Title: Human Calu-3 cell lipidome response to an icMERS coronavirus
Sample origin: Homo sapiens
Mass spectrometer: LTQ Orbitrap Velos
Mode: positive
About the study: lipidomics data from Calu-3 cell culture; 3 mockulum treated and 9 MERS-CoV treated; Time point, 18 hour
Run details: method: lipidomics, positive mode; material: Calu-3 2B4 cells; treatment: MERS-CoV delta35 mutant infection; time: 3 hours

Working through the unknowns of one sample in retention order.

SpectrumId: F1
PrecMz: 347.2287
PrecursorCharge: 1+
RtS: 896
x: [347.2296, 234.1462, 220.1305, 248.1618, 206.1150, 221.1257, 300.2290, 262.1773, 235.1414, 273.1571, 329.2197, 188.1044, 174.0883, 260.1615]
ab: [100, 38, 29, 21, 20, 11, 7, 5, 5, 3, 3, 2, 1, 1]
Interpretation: Tentative composition C18H32N2NaO3+. (p = 0.56).
Peak formulas, by exact mass: m/z 347.2296 C18H32N2NaO3+ (precursor); m/z 329.2197 C18H30N2NaO2+ loss of H2O; m/z 273.1571 C14H22N2NaO2+ loss of C4H10O; m/z 262.1773 C14H25NNaO2+ loss of C4H7NO; m/z 248.1618 C13H23NNaO2+ loss of C5H9NO; m/z 235.1414 C11H20N2NaO2+; m/z 234.1462 C12H21NNaO2+; m/z 221.1257 C10H18N2NaO2+; m/z 220.1305 C11H19NNaO2+; m/z 206.1150 C10H17NNaO2+; m/z 188.1044 C10H15NNaO+

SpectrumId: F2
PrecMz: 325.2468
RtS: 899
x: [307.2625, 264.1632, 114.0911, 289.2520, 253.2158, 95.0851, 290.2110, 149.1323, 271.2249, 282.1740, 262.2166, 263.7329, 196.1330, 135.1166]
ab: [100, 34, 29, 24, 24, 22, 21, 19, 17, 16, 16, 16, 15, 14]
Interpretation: Tentative composition C18H33N2O3+. A better scan would help confirm this.

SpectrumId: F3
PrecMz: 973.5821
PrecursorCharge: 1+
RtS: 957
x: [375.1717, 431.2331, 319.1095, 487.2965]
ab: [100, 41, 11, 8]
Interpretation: Tentative composition C58H87O8P2+. (p = 0.83).
Structure candidates for C29H43O4P [2M+H]+, most likely first: 0.30 CC(C)(C)c1cc2c(c(C(C)(C)C)c1)OP(=O)(O)Oc1c(cc(C(C)(C)C)cc1C(C)(C)C)C2; 0.70 other
Peak formulas, by exact mass: m/z 487.2965 C29H44O4P+; m/z 375.1717 C21H28O4P+; m/z 319.1095 C17H20O4P+

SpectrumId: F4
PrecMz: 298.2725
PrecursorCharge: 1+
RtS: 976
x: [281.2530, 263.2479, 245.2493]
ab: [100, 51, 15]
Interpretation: Tentative composition C18H36NO2+. A better scan would help confirm this. Some main peaks are unassigned, so the spectrum may be mixed.

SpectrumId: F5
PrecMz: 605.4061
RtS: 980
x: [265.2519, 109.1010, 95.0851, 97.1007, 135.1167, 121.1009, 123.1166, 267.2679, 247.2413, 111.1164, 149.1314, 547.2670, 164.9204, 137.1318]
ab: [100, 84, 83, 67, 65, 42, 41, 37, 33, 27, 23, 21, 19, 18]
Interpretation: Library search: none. Tentative formulas, best first: C32H61O8S+ 0.28. Small ions: 137.1318 C10H17+, 135.1167 C10H15+, 123.1166 C9H15+, 121.1009 C9H13+, 111.1164 C8H15+, 109.1010 C8H13+, 97.1007 C7H13+, 95.0851 C7H11+.

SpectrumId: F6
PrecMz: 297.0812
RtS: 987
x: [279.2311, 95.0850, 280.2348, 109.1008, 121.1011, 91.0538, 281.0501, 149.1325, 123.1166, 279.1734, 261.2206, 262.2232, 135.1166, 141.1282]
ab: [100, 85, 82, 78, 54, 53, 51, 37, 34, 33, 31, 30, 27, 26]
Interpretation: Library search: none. No formula scored well. Small ions: 95.0850 C7H11+, 91.0538 C7H7+. Often a marker: 91.0538 (benzyl or tropylium); isomers are possible.

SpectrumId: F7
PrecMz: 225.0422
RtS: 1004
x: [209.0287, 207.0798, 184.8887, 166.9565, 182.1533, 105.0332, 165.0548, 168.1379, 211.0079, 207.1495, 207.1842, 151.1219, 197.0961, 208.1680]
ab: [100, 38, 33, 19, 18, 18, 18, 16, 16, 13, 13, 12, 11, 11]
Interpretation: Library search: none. No formula scored well.

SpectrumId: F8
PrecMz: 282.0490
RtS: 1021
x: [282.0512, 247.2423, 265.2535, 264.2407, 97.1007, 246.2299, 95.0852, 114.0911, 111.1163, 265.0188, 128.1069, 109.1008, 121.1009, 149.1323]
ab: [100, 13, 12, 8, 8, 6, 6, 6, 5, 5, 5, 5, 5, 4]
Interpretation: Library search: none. No formula scored well.

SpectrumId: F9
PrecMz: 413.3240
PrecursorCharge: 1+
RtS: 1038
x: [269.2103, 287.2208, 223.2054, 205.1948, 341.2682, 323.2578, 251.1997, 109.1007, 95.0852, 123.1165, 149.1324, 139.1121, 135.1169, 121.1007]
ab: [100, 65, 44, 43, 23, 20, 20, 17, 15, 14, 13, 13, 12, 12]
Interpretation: Tentative composition C24H45O5+. (p = 0.81).
Peak formulas, by exact mass: m/z 341.2682 C20H37O4+ loss of C4H8O; m/z 323.2578 C20H35O3+ loss of C4H10O2; m/z 287.2208 C16H31O4+; m/z 269.2103 C16H29O3+; m/z 251.1997 C16H27O2+; m/z 223.2054 C15H27O+; m/z 205.1948 C15H25+; m/z 149.1324 C11H17+; m/z 139.1121 C9H15O+; m/z 135.1169 C10H15+; m/z 123.1165 C9H15+; m/z 121.1007 C9H13+; m/z 109.1007 C8H13+; m/z 95.0852 C7H11+

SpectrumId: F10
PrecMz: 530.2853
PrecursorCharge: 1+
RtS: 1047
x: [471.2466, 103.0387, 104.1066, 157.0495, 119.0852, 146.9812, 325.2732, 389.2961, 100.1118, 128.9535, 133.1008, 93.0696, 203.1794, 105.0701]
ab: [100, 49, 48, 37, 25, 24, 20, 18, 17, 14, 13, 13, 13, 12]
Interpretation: Ion C26H45NO8P+, likely [M+H]+ of C26H44NO8P; structure open. Likely class: Glycerophospholipids. A better scan would help confirm this. (p = 0.89).
Structure candidates for C26H44NO8P [M+H]+, most likely first: 0.05 CCCCCC=CCC=CCC=CCC=CCCCC(=O)OCC(COP(=O)(O)OCCN)OC=O (in silico); 0.05 CCCCCC=CCC=CCC=CCC=CCCCC(=O)OC(COC=O)COP(=O)(O)OCCN (in silico); 0.90 other
Peak formulas, by exact mass: m/z 325.2732 C20H37O3+; m/z 203.1794 C15H23+; m/z 157.0495 C7H9O4+; m/z 133.1008 C10H13+; m/z 119.0852 C9H11+; m/z 105.0701 C8H9+; m/z 104.1066 C5H14NO+; m/z 103.0387 C4H7O3+; m/z 100.1118 C6H14N+; m/z 93.0696 C7H9+

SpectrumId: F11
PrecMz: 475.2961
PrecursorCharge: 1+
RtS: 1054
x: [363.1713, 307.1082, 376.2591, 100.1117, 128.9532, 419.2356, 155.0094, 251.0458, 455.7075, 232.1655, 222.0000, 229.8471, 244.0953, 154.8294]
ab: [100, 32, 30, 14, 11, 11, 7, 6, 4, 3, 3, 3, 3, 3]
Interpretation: Ion C28H44O4P+, likely [M+H]+ of C28H43O4P; structure open. Likely class: Organic phosphoric acids and derivatives. A better scan would help confirm this. (p = 0.86).
Structure candidates for C28H43O4P [M+H]+, most likely first: 0.47 bis(2,4-ditert-butylphenyl) hydrogen phosphate, CC(C)(C)c1ccc(OP(=O)(O)Oc2ccc(C(C)(C)C)cc2C(C)(C)C)c(C(C)(C)C)c1; 0.53 other
Peak formulas, by exact mass: m/z 419.2356 C24H36O4P+ loss of C4H8; m/z 363.1713 C20H28O4P+; m/z 307.1082 C16H20O4P+; m/z 251.0458 C12H12O4P+

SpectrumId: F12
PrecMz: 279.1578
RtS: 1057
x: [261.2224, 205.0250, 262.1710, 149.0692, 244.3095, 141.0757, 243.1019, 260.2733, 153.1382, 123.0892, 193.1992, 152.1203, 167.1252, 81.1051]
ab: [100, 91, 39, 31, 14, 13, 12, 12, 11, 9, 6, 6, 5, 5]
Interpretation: The ion is C16H23O4+. A better scan would help confirm this. Some main peaks are unassigned, so the spectrum may be mixed.

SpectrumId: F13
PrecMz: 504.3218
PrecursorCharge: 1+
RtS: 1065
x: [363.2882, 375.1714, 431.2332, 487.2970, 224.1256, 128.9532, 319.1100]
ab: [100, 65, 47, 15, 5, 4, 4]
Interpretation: Tentative composition C29H47NO4P+. A better scan would help confirm this. (p = 0.70).
Peak formulas, by exact mass: m/z 487.2970 C29H44O4P+ loss of NH3; m/z 431.2332 C25H36O4P+ loss of C4H11N; m/z 375.1714 C21H28O4P+

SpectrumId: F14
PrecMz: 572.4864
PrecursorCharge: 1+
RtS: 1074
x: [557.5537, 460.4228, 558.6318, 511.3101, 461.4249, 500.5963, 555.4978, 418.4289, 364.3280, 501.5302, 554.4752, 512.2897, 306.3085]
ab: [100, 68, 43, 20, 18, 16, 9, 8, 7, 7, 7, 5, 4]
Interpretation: Tentative composition C33H66NO6+. A better scan would help confirm this. Some main peaks are unassigned, so the spectrum may be mixed.

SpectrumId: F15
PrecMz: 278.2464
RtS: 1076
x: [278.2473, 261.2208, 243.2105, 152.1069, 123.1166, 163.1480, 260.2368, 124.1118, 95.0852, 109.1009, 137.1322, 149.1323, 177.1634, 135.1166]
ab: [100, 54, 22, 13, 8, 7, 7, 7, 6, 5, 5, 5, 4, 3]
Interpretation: A weak lead: FA 18:3 amide, C18H31NO, [M+H]+. (p = 0.70).
Peak formulas, by exact mass: m/z 278.2473 C18H32NO+ (precursor); m/z 261.2208 C18H29O+ loss of NH3; m/z 260.2368 C18H30N+ loss of H2O; m/z 243.2105 C18H27+ loss of H2O + NH3; m/z 177.1634 C13H21+; m/z 163.1480 C12H19+; m/z 152.1069 C9H14NO+; m/z 149.1323 C11H17+; m/z 137.1322 C10H17+; m/z 135.1166 C10H15+; m/z 124.1118 C8H14N+; m/z 123.1166 C9H15+; m/z 109.1009 C8H13+; m/z 95.0852 C7H11+

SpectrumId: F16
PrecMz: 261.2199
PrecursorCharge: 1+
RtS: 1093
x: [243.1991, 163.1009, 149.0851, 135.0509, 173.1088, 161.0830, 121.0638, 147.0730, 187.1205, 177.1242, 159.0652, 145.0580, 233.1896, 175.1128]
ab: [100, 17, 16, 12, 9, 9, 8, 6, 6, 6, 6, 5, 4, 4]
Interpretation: Tentative composition C18H29O+. A better scan would help confirm this. Some main peaks are unassigned, so the spectrum may be mixed.

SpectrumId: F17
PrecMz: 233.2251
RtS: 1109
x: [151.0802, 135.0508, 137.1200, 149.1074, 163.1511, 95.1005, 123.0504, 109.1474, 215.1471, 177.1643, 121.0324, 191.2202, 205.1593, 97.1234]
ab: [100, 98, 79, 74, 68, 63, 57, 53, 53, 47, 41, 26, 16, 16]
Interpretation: The ion is C17H29+. A better scan would help confirm this. Some main peaks are unassigned, so the spectrum may be mixed.

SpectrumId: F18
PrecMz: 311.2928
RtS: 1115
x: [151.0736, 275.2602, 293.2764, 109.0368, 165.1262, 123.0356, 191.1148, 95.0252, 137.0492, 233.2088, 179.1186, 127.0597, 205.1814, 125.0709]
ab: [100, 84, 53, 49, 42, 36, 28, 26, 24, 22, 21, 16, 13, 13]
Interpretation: Tentative composition C20H39O2+. Some main peaks are unassigned, so the spectrum may be mixed.

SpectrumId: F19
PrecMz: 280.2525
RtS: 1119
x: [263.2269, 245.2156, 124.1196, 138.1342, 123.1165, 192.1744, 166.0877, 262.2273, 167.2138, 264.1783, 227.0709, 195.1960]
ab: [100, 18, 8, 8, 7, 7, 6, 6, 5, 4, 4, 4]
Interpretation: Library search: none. No formula scored well. Neutral losses: NH3 to 263.2269, H2O + NH3 to 245.2156.

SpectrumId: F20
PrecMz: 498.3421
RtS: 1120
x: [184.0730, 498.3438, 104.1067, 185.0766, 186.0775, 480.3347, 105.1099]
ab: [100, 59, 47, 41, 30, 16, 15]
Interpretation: Tentative composition C24H51NO7P+. The selected precursor is its M+2 isotope peak. (p = 0.61)

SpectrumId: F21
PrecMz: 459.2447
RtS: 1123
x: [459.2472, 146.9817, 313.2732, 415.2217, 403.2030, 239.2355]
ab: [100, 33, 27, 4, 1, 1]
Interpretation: [M+Na]+ of C21H41O7P; a weak lead is C=COP(=O)(O)OCC(O)COC(=O)CCCCCCCCCCCCCCC or something close to it. Likely class: Glycerophospholipids. (p = 0.51).
Structure candidates for C21H41O7P [M+Na]+, most likely first: 0.25 C=COP(=O)(O)OCC(O)COC(=O)CCCCCCCCCCCCCCC; 0.10 CCCCCCCCCCCCCCCC(=O)OCC(O)COP1(=O)OCCO1 (in silico); 0.65 other
Peak formulas, by exact mass: m/z 459.2472 C21H41NaO7P+ (precursor); m/z 415.2217 C19H37NaO6P+ loss of C2H4O; m/z 313.2732 C19H37O3+; m/z 146.9817 C2H5NaO4P+

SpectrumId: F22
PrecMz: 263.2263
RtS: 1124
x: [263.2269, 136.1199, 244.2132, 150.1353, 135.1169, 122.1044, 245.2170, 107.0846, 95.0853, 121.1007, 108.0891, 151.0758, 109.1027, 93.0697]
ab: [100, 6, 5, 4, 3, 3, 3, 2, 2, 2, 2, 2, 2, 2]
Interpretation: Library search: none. No formula scored well. Neutral losses: H2O to 245.2170.

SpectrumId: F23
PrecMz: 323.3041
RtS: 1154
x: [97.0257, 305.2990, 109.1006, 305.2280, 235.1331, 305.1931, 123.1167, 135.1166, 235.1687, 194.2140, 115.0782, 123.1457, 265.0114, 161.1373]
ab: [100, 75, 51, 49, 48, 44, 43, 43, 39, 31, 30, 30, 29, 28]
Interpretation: Tentative composition C20H39N2O+. A better scan would help confirm this.

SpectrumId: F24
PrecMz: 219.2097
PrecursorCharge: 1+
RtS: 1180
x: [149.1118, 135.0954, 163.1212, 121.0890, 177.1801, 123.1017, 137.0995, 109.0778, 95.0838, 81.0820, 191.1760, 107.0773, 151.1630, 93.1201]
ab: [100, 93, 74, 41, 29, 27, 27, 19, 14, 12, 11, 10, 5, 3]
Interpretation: The ion is C16H27+. A better scan would help confirm this. Some main peaks are unassigned, so the spectrum may be mixed.

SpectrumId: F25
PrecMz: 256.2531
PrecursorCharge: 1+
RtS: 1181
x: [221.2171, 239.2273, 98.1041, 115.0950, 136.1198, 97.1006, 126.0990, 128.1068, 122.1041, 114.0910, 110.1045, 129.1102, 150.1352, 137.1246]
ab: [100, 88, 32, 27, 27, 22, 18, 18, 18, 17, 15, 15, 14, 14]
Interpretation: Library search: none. No formula scored well. Neutral losses: NH3 to 239.2273, H2O + NH3 to 221.2171.

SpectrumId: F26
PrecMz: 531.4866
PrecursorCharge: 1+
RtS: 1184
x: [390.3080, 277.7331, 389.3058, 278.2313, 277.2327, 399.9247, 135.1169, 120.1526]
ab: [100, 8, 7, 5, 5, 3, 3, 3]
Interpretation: Tentative composition C34H63N2O2+. A better scan would help confirm this. Some main peaks are unassigned, so the spectrum may be mixed.

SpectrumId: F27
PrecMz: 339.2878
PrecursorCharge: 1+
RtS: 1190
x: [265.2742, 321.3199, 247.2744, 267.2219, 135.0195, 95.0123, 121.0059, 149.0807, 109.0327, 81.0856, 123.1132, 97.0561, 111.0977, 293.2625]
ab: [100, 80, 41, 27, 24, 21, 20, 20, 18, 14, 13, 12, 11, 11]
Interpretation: The ion is C21H39O3+. A better scan would help confirm this. Some main peaks are unassigned, so the spectrum may be mixed.

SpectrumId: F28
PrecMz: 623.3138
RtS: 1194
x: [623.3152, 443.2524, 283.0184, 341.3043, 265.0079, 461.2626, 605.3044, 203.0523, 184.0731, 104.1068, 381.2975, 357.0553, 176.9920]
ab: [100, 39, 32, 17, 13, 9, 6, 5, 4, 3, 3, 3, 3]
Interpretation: Likely the lipid LPI 18:0 (C27H53O12P, [M+Na]+). (p = 0.74).
Peak formulas, by exact mass: m/z 623.3152 C27H53NaO12P+ (precursor); m/z 605.3044 C27H51NaO11P+ loss of H2O; m/z 461.2626 C21H43NaO7P+; m/z 443.2524 C21H41NaO6P+; m/z 381.2975 C21H42NaO4+; m/z 357.0553 C9H19NaO11P+; m/z 341.3043 C21H41O3+; m/z 283.0184 C6H13NaO9P+; m/z 265.0079 C6H11NaO8P+; m/z 203.0523 C6H12NaO6+; m/z 176.9920 C3H7NaO5P+

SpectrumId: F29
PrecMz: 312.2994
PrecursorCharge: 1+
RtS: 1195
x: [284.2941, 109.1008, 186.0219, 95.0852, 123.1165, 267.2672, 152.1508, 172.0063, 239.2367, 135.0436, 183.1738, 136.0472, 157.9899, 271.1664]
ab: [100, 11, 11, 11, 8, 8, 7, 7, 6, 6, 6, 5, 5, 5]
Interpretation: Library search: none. Tentative formulas, best first: C18H38N3O+ 0.39. Small ions: 123.1165 C9H15+, 109.1008 C8H13+, 95.0852 C7H11+.
